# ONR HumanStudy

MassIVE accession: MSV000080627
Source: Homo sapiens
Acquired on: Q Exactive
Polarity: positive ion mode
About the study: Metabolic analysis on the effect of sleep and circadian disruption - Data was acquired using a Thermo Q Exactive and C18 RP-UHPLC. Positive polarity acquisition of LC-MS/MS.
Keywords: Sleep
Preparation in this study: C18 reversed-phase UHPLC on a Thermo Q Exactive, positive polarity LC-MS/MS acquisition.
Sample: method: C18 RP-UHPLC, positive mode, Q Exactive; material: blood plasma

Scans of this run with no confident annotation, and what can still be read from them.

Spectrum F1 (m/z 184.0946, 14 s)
125.0210 100.0 (C4H6NaO3+ loss of C3H9N), 126.0243 5.9, 184.0943 21.8 (C7H15NNaO3+ (precursor))
Annotation?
Best ion formula, uncertain: C7H15NNaO3+. Confidence 0.68.

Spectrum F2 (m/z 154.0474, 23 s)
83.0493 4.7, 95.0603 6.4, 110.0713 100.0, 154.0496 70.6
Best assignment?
Not annotated.

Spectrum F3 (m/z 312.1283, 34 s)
180.0880 100.0 (C7H10N5O+), 181.0915 10.1
Identity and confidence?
[M+H]+ of C12H17N5O5; a weak lead is N2,N2-Dimethylguanosine, CN(C)c1nc2c(ncn2C2OC(CO)C(O)C2O)c(=O)[nH]1 or something close to it. Likely class: Purine nucleosides. Confidence 0.52.
Possible structures for C12H17N5O5 [M+H]+ (probability): 28% N2,N2-Dimethylguanosine, CN(C)c1nc2c(ncn2C2OC(CO)C(O)C2O)c(=O)[nH]1; 4% CCNc1nc2c(=O)[nH]cnc2n1C1OC(CO)C(O)C1O; 68% something else

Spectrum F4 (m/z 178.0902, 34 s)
56.0499 30.0 (C3H6N+), 88.0214 7.4 (C3H6NS+ loss of C4H10O2), 102.0549 100.0 (C4H8NO2+ loss of C3H8S), 103.0582 10.0, 114.0914 51.0 (C6H12NO+ loss of CH4OS), 119.0504 4.0
128.9512 5.8, 131.0815 6.7, 155.9770 4.6, 172.9526 16.3, 174.9855 5.5, 178.0890 6.3 (C7H16NO2S+ (precursor))
Annotation?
Best ion formula, uncertain: C7H16NO2S+. Confidence 0.69.
Possible structures (probability): 15% Methionine ethyl ester, CCOC(=O)C(N)CCSC as [M+H]+; 6% [(3S)-3-amino-3-carboxypropyl]-ethyl-methylsulfanium, CC[S+](C)CCC(N)C(=O)O as [M+H]+; 79% something else

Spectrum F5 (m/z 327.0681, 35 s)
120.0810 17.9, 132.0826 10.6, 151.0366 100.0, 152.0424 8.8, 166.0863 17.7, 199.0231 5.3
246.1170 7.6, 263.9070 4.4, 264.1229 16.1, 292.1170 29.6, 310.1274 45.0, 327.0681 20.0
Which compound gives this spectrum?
Losses from the precursor: C6H8O6 to 151.0366. Fragments with one fitting formula: 120.0810 C8H10N+. Often a marker: 120.0810 (phenylalanine immonium); isomers are possible.

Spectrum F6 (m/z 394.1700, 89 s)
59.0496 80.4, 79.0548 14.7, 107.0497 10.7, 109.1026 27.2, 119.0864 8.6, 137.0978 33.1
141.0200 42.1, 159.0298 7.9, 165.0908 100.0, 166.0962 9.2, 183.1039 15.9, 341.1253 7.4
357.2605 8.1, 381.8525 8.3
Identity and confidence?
Fragments with one fitting formula: 107.0497 C7H7O+, 79.0548 C6H7+, 59.0496 C3H7O+.

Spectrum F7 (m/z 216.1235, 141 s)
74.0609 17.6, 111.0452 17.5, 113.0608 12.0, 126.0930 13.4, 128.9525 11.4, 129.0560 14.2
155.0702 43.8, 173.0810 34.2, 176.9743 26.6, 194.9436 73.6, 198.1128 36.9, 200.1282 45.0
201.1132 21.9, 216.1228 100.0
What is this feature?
Ion formula C10H18NO4+; adduct and structure open. This scan alone may not settle the call.

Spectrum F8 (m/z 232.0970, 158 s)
87.0442 10.8 (C4H7O2+), 91.0540 23.2 (C7H7+), 93.0708 6.1 (C7H9+), 97.0653 4.4 (C6H9O+), 107.0867 5.6, 158.0964 21.0 (C11H12N+ loss of C2H2O3)
186.0914 100.0 (C12H12NO+ loss of CH2O2), 187.0947 15.5, 190.9893 4.5, 193.0622 13.3, 202.0676 15.2, 211.0753 5.2
214.1472 5.0
What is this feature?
Best ion formula, uncertain: C13H14NO3+. This spectrum alone may not be enough to confirm it. Confidence 0.83.

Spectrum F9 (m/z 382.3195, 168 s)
72.0810 48.8 (C4H10N+), 156.1382 39.7 (C9H18NO+), 183.1493 100.0 (C10H19N2O+), 184.1553 11.5
Annotation?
Best ion formula, uncertain: C20H40N5O2+. This ion alone may not settle the call. Confidence 0.78.

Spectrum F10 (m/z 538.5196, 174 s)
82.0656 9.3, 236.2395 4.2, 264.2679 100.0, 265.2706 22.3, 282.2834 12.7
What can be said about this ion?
Formula candidates: C34H68NO3+ (score 0.47, explains 34%). Fragments with one fitting formula: 82.0656 C5H8N+.

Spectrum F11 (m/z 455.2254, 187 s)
62.0459 4.2, 90.9473 4.4, 157.8522 4.7, 255.8470 4.6, 279.1920 100.0 (C15H28NaO3+), 280.2006 20.6
281.1752 19.2 (C16H25O4+), 455.2319 5.6
What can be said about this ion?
Best ion formula, uncertain: C21H36NaO9+. Confidence 0.62.

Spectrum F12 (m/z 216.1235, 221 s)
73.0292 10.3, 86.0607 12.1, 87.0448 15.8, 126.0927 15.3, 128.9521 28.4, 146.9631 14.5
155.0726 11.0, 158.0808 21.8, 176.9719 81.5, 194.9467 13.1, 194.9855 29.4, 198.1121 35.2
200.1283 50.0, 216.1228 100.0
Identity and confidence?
Best ion formula, uncertain: C10H18NO4+. This scan alone may not settle the call.

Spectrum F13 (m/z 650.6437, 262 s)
82.0656 15.8 (C5H8N+), 85.0846 4.3, 93.0706 4.8 (C7H9+), 95.0864 4.8 (C7H11+), 184.0759 27.2, 263.2603 6.3
264.2682 100.0 (C18H34N+), 265.2756 20.4, 282.2846 4.7
Annotation?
Tentatively the lipid Cer 42:1;O2 (C42H83NO3, [M+H]+). Confidence 0.56.

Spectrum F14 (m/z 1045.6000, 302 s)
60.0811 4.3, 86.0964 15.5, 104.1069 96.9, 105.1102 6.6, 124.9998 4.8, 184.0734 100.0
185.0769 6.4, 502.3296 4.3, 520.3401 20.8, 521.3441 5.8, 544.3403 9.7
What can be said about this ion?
Fragments with one fitting formula: 104.1069 C5H14NO+, 86.0964 C5H12N+. Often a marker: 104.1069 (choline); isomers are possible.

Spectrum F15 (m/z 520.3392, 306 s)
60.0811 5.6 (C3H10N+), 86.0964 20.8 (C5H12N+), 104.1069 97.2 (C5H14NO+), 105.1102 11.2, 124.9998 5.9 (C2H6O4P+), 146.9817 4.3
184.0733 100.0 (C5H15NO4P+), 185.0770 5.4, 460.2511 7.2, 461.2542 4.4, 520.3389 9.1 (C26H51NO7P+ (precursor))
Best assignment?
Tentatively the lipid LPC 18:2 (C26H50NO7P, [M+H]+). Confidence 0.60.

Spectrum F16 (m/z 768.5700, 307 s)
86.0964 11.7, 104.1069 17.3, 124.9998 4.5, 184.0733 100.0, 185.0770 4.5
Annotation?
Fragments with one fitting formula: 104.1069 C5H14NO+, 86.0964 C5H12N+. Often a marker: 104.1069 (choline); isomers are possible.

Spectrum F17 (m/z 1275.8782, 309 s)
86.0964 34.2 (C5H12N+), 104.1069 65.5 (C5H14NO+), 146.9817 44.4, 184.0734 100.0 (C5H15NO4P+), 459.2486 11.3, 518.3207 11.2
597.4860 6.1
What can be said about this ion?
Tentatively the lipid PC O-24:1;O2 (C32H64NO9P, [2M+H]+). This ion alone may not settle the call. Confidence 0.61.

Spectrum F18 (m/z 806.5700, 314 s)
86.0964 27.8 (C5H12N+), 124.9999 5.3, 146.9818 36.0 (C2H5NaO4P+), 184.0734 100.0, 623.4999 5.0
What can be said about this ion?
Best ion formula, uncertain: C44H82NNaO8P+. Likely class: Glycerophospholipids. Confidence 0.60.

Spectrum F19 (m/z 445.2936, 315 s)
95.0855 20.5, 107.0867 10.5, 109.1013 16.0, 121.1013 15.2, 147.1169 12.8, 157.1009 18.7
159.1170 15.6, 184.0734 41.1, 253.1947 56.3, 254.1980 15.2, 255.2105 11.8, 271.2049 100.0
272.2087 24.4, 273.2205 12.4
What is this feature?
Fragments with one fitting formula: 159.1170 C12H15+, 157.1009 C12H13+, 147.1169 C11H15+, 121.1013 C9H13+, 109.1013 C8H13+, 95.0855 C7H11+.

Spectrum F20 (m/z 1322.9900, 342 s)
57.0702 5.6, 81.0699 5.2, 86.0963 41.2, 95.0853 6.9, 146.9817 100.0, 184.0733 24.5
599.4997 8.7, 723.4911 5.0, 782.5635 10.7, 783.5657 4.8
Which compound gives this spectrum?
Fragments with one fitting formula: 95.0853 C7H11+, 86.0963 C5H12N+, 81.0699 C6H9+, 57.0702 C4H9+.

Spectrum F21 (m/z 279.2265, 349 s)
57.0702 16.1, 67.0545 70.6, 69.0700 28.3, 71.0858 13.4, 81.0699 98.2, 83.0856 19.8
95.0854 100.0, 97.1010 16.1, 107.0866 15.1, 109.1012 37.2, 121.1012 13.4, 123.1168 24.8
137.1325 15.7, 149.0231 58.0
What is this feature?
Formula candidates: C13H31N2O4+ (score 0.09, explains 83%). Fragments with one fitting formula: 71.0858 C5H11+, 69.0700 C5H9+, 67.0545 C5H7+, 57.0702 C4H9+.

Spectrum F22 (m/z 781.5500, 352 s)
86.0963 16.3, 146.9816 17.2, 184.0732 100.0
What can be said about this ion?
Best ion formula, uncertain: C42H80NNaO8P+. The selected precursor is its M+1 isotope peak. Confidence 0.60.

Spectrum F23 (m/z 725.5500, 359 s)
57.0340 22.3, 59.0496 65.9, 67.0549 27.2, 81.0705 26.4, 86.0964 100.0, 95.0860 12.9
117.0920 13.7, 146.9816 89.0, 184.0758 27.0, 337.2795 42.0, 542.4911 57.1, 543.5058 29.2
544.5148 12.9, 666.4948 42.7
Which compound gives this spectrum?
Fragments with one fitting formula: 95.0860 C7H11+, 86.0964 C5H12N+, 81.0705 C6H9+, 67.0549 C5H7+, 59.0496 C3H7O+, 57.0340 C3H5O+.

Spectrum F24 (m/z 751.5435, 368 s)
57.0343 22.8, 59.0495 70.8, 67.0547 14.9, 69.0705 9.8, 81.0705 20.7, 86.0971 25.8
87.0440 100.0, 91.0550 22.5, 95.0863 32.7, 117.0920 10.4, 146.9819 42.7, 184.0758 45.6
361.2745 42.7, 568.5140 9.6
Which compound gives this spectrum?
Fragments with one fitting formula: 95.0863 C7H11+, 91.0550 C7H7+, 87.0440 C4H7O2+, 86.0971 C5H12N+, 81.0705 C6H9+, 69.0705 C5H9+, 67.0547 C5H7+, 59.0495 C3H7O+. Often a marker: 91.0550 (benzyl or tropylium); isomers are possible.

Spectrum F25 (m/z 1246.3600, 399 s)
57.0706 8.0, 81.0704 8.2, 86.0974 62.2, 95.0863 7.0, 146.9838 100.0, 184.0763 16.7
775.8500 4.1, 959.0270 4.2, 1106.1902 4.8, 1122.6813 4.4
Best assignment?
Fragments with one fitting formula: 95.0863 C7H11+, 81.0704 C6H9+, 57.0706 C4H9+.

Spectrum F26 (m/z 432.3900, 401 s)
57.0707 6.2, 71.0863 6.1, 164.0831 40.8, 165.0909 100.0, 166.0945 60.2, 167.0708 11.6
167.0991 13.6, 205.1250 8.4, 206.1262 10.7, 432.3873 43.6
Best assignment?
Fragments with one fitting formula: 167.0708 C9H11O3+, 71.0863 C5H11+, 57.0707 C4H9+.

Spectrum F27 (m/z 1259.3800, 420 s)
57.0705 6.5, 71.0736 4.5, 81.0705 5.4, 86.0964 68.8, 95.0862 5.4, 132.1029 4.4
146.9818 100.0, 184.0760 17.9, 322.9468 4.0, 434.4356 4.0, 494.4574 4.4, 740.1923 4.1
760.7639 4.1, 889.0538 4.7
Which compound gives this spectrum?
Fragments with one fitting formula: 95.0862 C7H11+, 86.0964 C5H12N+, 81.0705 C6H9+, 57.0705 C4H9+.

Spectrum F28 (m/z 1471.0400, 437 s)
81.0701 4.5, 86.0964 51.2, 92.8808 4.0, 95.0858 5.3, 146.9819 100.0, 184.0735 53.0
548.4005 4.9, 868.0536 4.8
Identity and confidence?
Fragments with one fitting formula: 95.0858 C7H11+, 86.0964 C5H12N+.

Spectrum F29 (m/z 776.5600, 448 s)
86.0964 22.8 (C5H12N+), 146.9819 20.0, 184.0735 100.0 (C5H15NO4P+), 185.0773 12.1
What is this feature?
Best ion formula, uncertain: C45H79NO7P+.

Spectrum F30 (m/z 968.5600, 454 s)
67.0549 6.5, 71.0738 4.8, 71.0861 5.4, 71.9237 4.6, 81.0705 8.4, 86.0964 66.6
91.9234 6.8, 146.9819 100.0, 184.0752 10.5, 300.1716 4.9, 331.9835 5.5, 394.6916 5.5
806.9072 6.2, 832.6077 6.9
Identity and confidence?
Fragments with one fitting formula: 86.0964 C5H12N+, 81.0705 C6H9+, 71.0861 C5H11+, 67.0549 C5H7+.
